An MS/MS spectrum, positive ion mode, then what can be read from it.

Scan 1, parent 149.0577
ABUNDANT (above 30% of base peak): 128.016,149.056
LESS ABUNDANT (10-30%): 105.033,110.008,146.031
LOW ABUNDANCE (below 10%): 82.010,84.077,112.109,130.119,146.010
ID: Best ion formula, uncertain: C7H10NaO2+. This scan alone may not settle the call. Much of the strong signal is not assigned to this ion. Observed at 12 s.

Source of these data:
Sample origin: Homo sapiens
Acquired on: maXis
Clinical group: healthy
Material: feces
Data set: DrugMetabolism
